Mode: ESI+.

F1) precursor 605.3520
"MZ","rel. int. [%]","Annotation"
"505.335","100","C22H45N6O7+"
"201.124","58","C9H17N2O3+"
"605.349","54","C26H49N6O10+ precursor"
"187.108","46","C8H15N2O3+"
"305.219","45","C13H29N4O4+"
"287.124","45",""
"319.235","39","C14H31N4O4+"
"245.077","27","C9H13N2O6+"
"129.102","26","C6H13N2O+"
"301.140","25","C13H21N2O6+"
"116.071","22","C5H10NO2+"
"387.225","21","C17H31N4O6+"
"215.103","17",""
"243.135","15",""
"110.071","15","C5H8N3+"
"506.336","13",""
"229.119","12",""
"130.050","12","C5H8NO3+"
"130.086","12","C6H12NO2+"
"102.055","11","C4H8NO2+"
"217.083","11",""
"219.135","11",""
"155.082","11","C7H11N2O2+"
"156.077","11","C6H10N3O2+"
"329.653","11",""
"283.129","10","C13H19N2O5+"
"120.081","10","C8H10N+"
"269.113","10","C12H17N2O5+"
"171.077","10","C7H11N2O3+"
"378.141","9","C15H24NO10+"
"132.102","9","C6H14NO2+"
"148.061","9","C5H10NO4+"
"275.140","9","C15H19N2O3+"
"245.113","9","C10H17N2O5+"
"525.256","8",""
"374.120","8","C14H20N3O9+"
Annotation: Best ion formula, uncertain: C26H49N6O10+. tR 2.2 min.
Ranked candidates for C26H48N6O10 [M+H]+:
  NCCCCCN(O)C(=O)CCC(=O)NCCCCCN(O)C(=O)CCC(=O)NCCCCN(O)C(=O)CCC(=O)O 18%
  NCCCCCN(O)C(=O)CCC(=O)NCCCCN(O)C(=O)CCC(=O)NCCCCCN(O)C(=O)CCC(=O)O 17%
  NCCCCN(O)C(=O)CCC(=O)NCCCCCN(O)C(=O)CCC(=O)NCCCCCN(O)C(=O)CCC(=O)O 4%
  none of these 61%

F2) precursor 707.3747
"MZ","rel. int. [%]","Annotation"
"383.193","100",""
"707.376","66","C32H51N8O10+ precursor"
"440.215","40","C19H30N5O7+"
"286.140","32","C12H20N3O5+"
"325.151","15",""
"155.082","14","C7H11N2O2+"
"422.240","14",""
"592.310","13",""
"127.087","11","C6H11N2O+"
"394.245","11",""
"384.196","10",""
"268.129","9","C12H18N3O4+"
"173.092","6","C7H13N2O3+"
"441.218","6",""
"422.204","5",""
"116.071","5","C5H10NO2+"
"250.155","4","C13H20N3O2+"
"183.149","4","C10H19N2O+"
Annotation: Likely formula C32H50N8O10 ([M+H]+, ion C32H51N8O10+). tR 2.2 min.

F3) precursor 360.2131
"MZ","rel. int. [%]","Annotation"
"185.165","100","C10H21N2O+"
"247.129","51","C10H19N2O5+"
"213.160","37","C11H21N2O2+"
"201.123","33","C9H17N2O3+"
"158.097","28","C11H12N+"
"229.119","19","C10H17N2O4+"
"148.061","18","C5H10NO4+"
"215.139","14","C10H19N2O3+"
"243.134","13","C11H19N2O4+"
"132.102","12","C6H14NO2+"
"197.128","9","C10H17N2O2+"
"183.113","8","C9H15N2O2+"
"132.066","8","C5H10NO3+"
"343.093","7",""
"118.086","7","C5H12NO2+"
"186.168","6",""
"185.056","6","C7H9N2O4+"
"129.102","6","C6H13N2O+"
"360.213","6","C16H30N3O6+ precursor"
"116.071","5","C5H10NO2+"
"130.050","5","C5H8NO3+"
"211.108","5","C10H15N2O3+"
"343.129","5",""
"231.171","4","C11H23N2O3+"
"102.055","4","C4H8NO2+"
Annotation: Tentatively Ile-Val-Glu, CCC(C)C(N)C(=O)NC(C(=O)NC(CCC(=O)O)C(=O)O)C(C)C or a related isomer (C16H29N3O6, [M+H]+). tR 2.1 min.

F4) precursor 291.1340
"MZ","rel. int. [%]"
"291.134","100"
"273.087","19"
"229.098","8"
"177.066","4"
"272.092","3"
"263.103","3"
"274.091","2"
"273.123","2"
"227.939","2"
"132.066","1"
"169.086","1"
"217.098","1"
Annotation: Best ion formula, uncertain: C15H19N2O4+. tR 2.0 min.

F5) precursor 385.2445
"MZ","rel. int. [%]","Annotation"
"385.244","100","C18H33N4O5+ precursor"
"267.134","79","C13H19N2O4+"
"185.129","39","C9H17N2O2+"
"328.195","37",""
"168.102","34","C9H14NO2+"
"201.124","34","C9H17N2O3+"
"155.082","31","C7H11N2O2+"
"170.081","30","C8H12NO3+"
"210.076","27","C10H12NO4+"
"169.134","22","C9H17N2O+"
"341.186","22",""
"183.113","21","C9H15N2O2+"
"197.129","21","C10H17N2O2+"
"116.071","20","C5H10NO2+"
"140.071","18","C7H10NO2+"
"369.124","18",""
"317.082","17",""
"130.086","15","C6H12NO2+"
"292.202","15","C16H26N3O2+ loss of C2H7NO3"
"129.102","14","C6H13N2O+"
"272.198","13","C13H26N3O3+"
"112.076","13","C6H10NO+"
"167.118","13","C9H15N2O+"
"263.139","12",""
"110.071","12","C5H8N3+"
"166.086","12","C9H12NO2+"
"100.039","12","C4H6NO2+"
"345.076","11",""
"124.076","11","C7H10NO+"
"367.129","11",""
"229.155","11","C11H21N2O3+"
"118.086","10","C5H12NO2+"
"337.200","10","C17H27N3O4+•"
"142.086","10","C7H12NO2+"
"277.118","10",""
"220.083","10",""
Annotation: Best ion formula, uncertain: C18H33N4O5+. tR 2.2 min.

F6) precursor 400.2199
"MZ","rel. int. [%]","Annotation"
"400.220","100","C17H30N5O6+ precursor"
"241.130","27","C10H17N4O3+"
"287.135","27","C11H19N4O5+"
"269.125","11","C11H17N4O4+"
"226.119","3","C10H16N3O3+"
"291.043","3",""
"112.087","3","C5H10N3+"
"252.098","2","C11H14N3O4+"
"288.139","2",""
"319.038","2",""
"154.086","2","C8H12NO2+"
"242.134","2",""
"288.203","1","C12H26N5O3+"
"129.102","1","C6H13N2O+"
Annotation: Best ion formula, uncertain: C17H30N5O6+. Another ion of the same compound would help confirm this. tR 2.2 min.

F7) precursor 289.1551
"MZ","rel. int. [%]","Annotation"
"192.102","100","C11H14NO2+ loss of C5H7NO"
"289.155","14","C16H21N2O3+ precursor"
"168.102","12","C9H14NO2+"
"146.097","7","C10H12N+"
"193.106","7",""
"169.086","5","C9H13O3+"
"272.092","4",""
"216.102","4","C13H14NO2+ loss of C3H7NO"
Annotation: Best ion formula, uncertain: C16H21N2O3+. A better scan would help confirm this. tR 2.3 min.

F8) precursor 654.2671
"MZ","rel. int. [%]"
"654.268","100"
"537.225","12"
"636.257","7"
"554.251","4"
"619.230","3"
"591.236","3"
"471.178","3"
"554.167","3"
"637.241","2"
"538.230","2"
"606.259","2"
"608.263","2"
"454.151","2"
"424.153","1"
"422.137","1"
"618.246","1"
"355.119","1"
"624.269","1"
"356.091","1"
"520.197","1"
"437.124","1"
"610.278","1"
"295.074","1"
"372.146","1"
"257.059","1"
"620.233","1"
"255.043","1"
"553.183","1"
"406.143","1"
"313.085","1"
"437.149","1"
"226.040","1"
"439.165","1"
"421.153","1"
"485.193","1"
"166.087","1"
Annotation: Candidate ion formulas, none certain: C33H40N3O11+ (96% of fragment height); C34H44N3O6S2+ (100% of fragment height). Neutral losses: NH3 to 637.241, H2O to 636.257, H2O + NH3 to 619.230, CH2O2 to 608.263. tR 2.0 min.

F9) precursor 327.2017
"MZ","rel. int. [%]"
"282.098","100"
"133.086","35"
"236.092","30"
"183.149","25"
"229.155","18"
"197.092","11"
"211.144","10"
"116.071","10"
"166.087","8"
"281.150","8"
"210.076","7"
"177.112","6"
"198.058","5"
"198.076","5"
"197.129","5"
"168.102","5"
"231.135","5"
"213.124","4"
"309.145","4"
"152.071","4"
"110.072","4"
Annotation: Best ion formula, uncertain: C14H31O8+. A better scan would help confirm this. Much of the strong signal is not assigned to this ion. tR 2.0 min.

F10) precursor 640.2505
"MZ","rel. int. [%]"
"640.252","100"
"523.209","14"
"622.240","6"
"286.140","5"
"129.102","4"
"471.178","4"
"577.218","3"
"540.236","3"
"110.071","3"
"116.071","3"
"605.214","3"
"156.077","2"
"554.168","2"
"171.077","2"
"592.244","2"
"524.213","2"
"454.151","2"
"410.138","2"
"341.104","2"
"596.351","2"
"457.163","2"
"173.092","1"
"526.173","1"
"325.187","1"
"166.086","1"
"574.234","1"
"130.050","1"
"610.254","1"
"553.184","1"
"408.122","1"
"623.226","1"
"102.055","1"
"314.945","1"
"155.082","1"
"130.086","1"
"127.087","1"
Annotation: Candidate ion formulas, none certain: C32H38N3O11+ (92% of fragment height). Neutral losses: H2O to 622.240, H2O + NH3 to 605.214. By mass alone: 173.092 C7H13N2O3+, 171.077 C7H11N2O3+, 156.077 C6H10N3O2+, 155.082 C7H11N2O2+, 130.086 C6H12NO2+, 130.050 C5H8NO3+, 129.102 C6H13N2O+, 127.087 C6H11N2O+, 116.071 C5H10NO2+, 110.071 C5H8N3+, 102.055 C4H8NO2+. tR 2.0 min.

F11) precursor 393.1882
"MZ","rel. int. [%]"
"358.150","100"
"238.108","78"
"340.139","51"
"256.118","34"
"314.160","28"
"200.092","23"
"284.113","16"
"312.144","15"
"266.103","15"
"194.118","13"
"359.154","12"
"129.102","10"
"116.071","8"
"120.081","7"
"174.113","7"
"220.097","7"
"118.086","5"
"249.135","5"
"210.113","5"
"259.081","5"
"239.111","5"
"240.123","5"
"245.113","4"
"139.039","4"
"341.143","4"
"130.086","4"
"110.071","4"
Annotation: Candidate ion formulas, none certain: C17H25N6O5+ (89% of fragment height). Neutral losses: H2O + NH3 to 358.150. By mass alone: 174.113 C8H16NO3+, 129.102 C6H13N2O+, 120.081 C8H10N+, 118.086 C5H12NO2+, 116.071 C5H10NO2+. tR 2.1 min.

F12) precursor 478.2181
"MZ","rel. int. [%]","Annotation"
"249.099","100",""
"333.145","81","C17H21N2O5+"
"478.219","80","C23H32N3O8+ precursor"
"347.161","71","C18H23N2O5+"
"379.150","71","C18H23N2O7+ loss of C5H9NO"
"315.134","60","C17H19N2O4+"
"414.203","60","C22H28N3O5+ loss of CH2O2 + H2O"
"460.208","40","C23H30N3O7+ loss of H2O"
"461.191","37","C23H29N2O8+ loss of NH3"
"432.213","30","C22H30N3O6+ loss of CH2O2"
"364.187","27","C18H26N3O5+"
"442.198","23","C23H28N3O6+ loss of 2 H2O"
"362.183","18","C19H26N2O5+•"
"396.193","18","C22H26N3O4+ loss of CH6O4"
"250.102","18",""
"116.071","15","C5H10NO2+"
"190.087","14","C11H12NO2+"
"301.155","13","C17H21N2O3+"
"221.104","12",""
"380.154","11",""
"318.182","11","C17H24N3O3+"
"129.102","11","C6H13N2O+"
"363.186","10",""
"120.081","10","C8H10N+"
"417.166","9","C21H25N2O7+ loss of C2H7NO"
"300.171","9","C17H22N3O2+"
"110.071","9","C5H8N3+"
"348.165","8",""
"334.187","8","C15H28NO7+"
"100.076","8","C5H10NO+"
"236.092","7","C12H14NO4+"
"156.077","7","C6H10N3O2+"
"443.178","7",""
"208.097","7","C11H14NO3+"
"361.140","6","C18H21N2O6+"
"263.140","6","C14H19N2O3+"
Annotation: Likely formula C23H31N3O8 ([M+H]+, ion C23H32N3O8+). tR 2.2 min.

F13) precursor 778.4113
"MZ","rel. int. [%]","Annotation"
"454.230","100",""
"778.410","54","C35H56N9O11+ precursor"
"511.252","40","C22H35N6O8+"
"357.178","22",""
"592.310","15",""
"187.108","15","C8H15N2O3+"
"155.082","13","C7H11N2O2+"
"325.151","13",""
"422.240","13",""
"394.245","11",""
"455.233","11",""
"127.087","9","C6H11N2O+"
"268.130","8","C12H18N3O4+"
"512.254","7",""
"244.130","6",""
"493.242","5",""
"535.289","5",""
"250.155","5","C13H20N3O2+"
Annotation: Best ion formula, uncertain: C35H56N9O11+. tR 2.2 min.
Ranked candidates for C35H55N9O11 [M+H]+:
  CC(C)CC(NC(=O)C1CCCN1C(=O)CN)C(=O)NCC(=O)N1CCCC1C(=O)N1CC(O)CC1C(=O)NCC(=O)N1CCCC1C(=O)NC(C)C(=O)O (in silico) 11%
  none of these 89%

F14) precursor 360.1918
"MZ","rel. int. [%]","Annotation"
"263.139","100","C14H19N2O3+ loss of C5H7NO"
"247.129","52",""
"215.139","33","C10H19N2O3+"
"201.123","26","C9H17N2O3+"
"360.192","18","C19H26N3O4+ precursor"
"229.119","14","C10H17N2O4+"
"195.113","11","C10H15N2O2+"
"132.102","10","C6H14NO2+"
"197.129","10","C10H17N2O2+"
"126.055","10","C6H8NO2+"
"166.086","8","C9H12NO2+"
"217.134","8","C13H17N2O+"
"264.143","7",""
"342.109","7",""
"314.102","7",""
"229.155","6","C11H21N2O3+"
"183.113","6","C9H15N2O2+"
"120.081","5","C8H10N+"
"243.134","5","C11H19N2O4+"
"102.055","5","C4H8NO2+"
"297.130","4",""
Annotation: Tentatively Pro-Pro-Phe, O=C(O)C(Cc1ccccc1)NC(=O)C1CCCN1C(=O)C1CCCN1 or a related isomer (C19H25N3O4, [M+H]+). Likely class: Polypeptides. tR 2.3 min.
Ranked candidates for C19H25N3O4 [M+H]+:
  Pro-Pro-Phe, O=C(O)C(Cc1ccccc1)NC(=O)C1CCCN1C(=O)C1CCCN1 51%
  Pro-Phe-Pro, O=C(NC(Cc1ccccc1)C(=O)N1CCCC1C(=O)O)C1CCCN1 7%
  Phe-Pro-Pro, NC(Cc1ccccc1)C(=O)N1CCCC1C(=O)N1CCCC1C(=O)O 3%
  none of these 39%

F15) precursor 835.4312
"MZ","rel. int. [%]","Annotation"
"511.251","100",""
"835.432","55","C37H59N10O12+ precursor"
"568.273","42","C24H38N7O9+"
"414.199","25",""
"244.130","13","C10H18N3O4+"
"592.310","12",""
"512.255","12",""
"394.246","12",""
"155.082","10","C7H11N2O2+"
"422.241","10",""
"127.087","9","C6H11N2O+"
"493.241","8",""
"569.275","8",""
"760.396","7",""
"268.129","7","C12H18N3O4+"
"535.288","6",""
"325.152","5",""
"250.155","5","C13H20N3O2+"
"263.139","5","C14H19N2O3+"
Annotation: Best ion formula, uncertain: C37H59N10O12+. tR 2.1 min.

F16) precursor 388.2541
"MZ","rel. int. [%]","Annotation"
"133.086","100","C6H13O3+ from *CCOCCOCCO"
"177.112","27","C8H17O4+ from *CCOCCOCCOCCO"
"371.228","20","C16H35O9+ loss of NH3"
"129.102","6",""
"116.071","5",""
"327.202","5","C14H31O8+ from *OCCOCCOCCOCCOCCOCCOCCO"
"283.176","4","C12H27O7+ from *OCCOCCOCCOCCOCCOCCO"
"132.102","4",""
Annotation: [M+NH4]+ of C16H34O9, probably Octaethylene glycol, OCCOCCOCCOCCOCCOCCOCCOCCO. tR 2.2 min.
Ranked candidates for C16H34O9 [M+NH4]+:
  Octaethylene glycol, OCCOCCOCCOCCOCCOCCOCCOCCO 88%
  none of these 12%

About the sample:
Sample origin: Streptomyces sp. BK387
Instrument: Q Exactive
Method: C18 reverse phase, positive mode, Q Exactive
Material: culture supernatant
Strain: Streptomyces sp. BK387
Extract: methanol-water (1:1)
Medium: R2A
Study: Populus trees 153 microbial isolates
Tags: Populus tree, Plant-microbiome
